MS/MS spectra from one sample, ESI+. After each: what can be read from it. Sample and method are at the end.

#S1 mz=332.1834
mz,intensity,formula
81.0703,8,C6H9+
83.0607,30,C4H7N2+
83.0731,5,
84.0447,14,C4H6NO+
109.0767,9,C6H9N2+
110.0608,9,C6H8NO+
121.1023,12,C9H13+
125.0716,100,C6H9N2O+
127.0873,10,C6H11N2O+
139.1124,14,C9H15O+
151.0874,19,C8H11N2O+
169.0981,10,C8H13N2O2+
182.0130,7,
203.1290,17,C10H19O4+
211.1088,63,C10H15N2O3+
237.8415,6,
259.1907,17,
314.1724,10,C14H24N3O5+ loss of H2O
C14H26N3O6+; most likely C14H25N3O6 as [M+H]+. No structure assigned. (p = 0.72). RT = 1.2 min

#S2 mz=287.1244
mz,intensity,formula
69.0699,6,C5H9+
105.1196,6,
111.1169,12,C8H15+
257.1135,100,C11H17N2O5+ loss of CH2O
266.2985,6,
287.1240,71,C12H19N2O6+ precursor
Best ion formula, uncertain: C12H19N2O6+. Another ion of the same compound would help confirm this. (p = 0.57). RT = 1.5 min

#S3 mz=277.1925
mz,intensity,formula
58.0659,3,
71.0208,3,
88.0337,3,
90.9377,3,
95.8984,3,
100.0762,4,
107.0496,58,C7H7O+
112.1130,4,
118.9340,3,
118.9917,3,
149.0603,13,C9H9O2+
206.1183,100,C12H16NO2+ loss of C4H9N
213.9236,5,
277.1921,86,C16H25N2O2+ precursor
C16H25N2O2+; most likely C16H24N2O2 as [M+H]+. No structure assigned. (p = 0.90). RT = 3.2 min.
Structure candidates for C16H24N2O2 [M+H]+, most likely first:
  O=C(CCc1ccc(O)cc1)NCCCN1CCCC1 (in silico) 0.21
  something else 0.79

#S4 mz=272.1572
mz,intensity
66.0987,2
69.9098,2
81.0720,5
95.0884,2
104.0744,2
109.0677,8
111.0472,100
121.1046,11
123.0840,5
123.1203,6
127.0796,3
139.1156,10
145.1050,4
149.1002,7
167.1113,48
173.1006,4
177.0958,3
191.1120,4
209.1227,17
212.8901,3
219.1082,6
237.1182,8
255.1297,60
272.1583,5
Losses from the precursor: NH3 to 255.1297. Ranked ion formulas (unconfirmed): C16H19FN3+ 0.33. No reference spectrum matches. RT = 4.5 min

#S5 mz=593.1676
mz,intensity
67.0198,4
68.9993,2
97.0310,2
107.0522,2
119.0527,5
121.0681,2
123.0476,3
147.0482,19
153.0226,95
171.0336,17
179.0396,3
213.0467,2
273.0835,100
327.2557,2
No formula scored well. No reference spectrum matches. RT = 4.6 min

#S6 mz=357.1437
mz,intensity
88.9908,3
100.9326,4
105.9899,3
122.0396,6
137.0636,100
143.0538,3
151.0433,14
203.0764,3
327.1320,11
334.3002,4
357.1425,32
Best ion formula, uncertain: C17H22N2NaO5+. Another ion of the same compound would help confirm this. Much of the strong signal is not assigned to this ion. RT = 4.7 min

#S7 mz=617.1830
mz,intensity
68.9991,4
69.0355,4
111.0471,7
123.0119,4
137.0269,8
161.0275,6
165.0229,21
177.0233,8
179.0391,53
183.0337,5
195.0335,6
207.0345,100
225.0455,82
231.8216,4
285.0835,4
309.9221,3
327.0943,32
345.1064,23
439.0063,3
Likely siloxane background ion. (p = 0.95). RT = 5.4 min

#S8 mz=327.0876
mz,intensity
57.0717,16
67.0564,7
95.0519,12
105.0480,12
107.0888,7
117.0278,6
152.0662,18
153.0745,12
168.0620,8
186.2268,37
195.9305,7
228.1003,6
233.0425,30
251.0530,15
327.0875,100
Best ion formula, uncertain: C18H15O6+. This spectrum alone may not be enough to confirm it. RT = 7.3 min

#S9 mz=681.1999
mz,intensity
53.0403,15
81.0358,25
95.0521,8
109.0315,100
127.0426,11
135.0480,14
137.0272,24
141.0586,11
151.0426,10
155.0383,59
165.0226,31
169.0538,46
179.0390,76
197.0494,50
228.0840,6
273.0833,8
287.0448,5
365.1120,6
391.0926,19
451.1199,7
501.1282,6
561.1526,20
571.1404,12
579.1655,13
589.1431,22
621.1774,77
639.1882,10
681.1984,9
Losses from the precursor: C2H2O to 639.1882, C2H4O2 to 621.1774. No formula scored well. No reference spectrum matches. RT = 7.4 min

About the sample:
Source: Mus musculus
Mass spectrometer: Q Exactive
Project: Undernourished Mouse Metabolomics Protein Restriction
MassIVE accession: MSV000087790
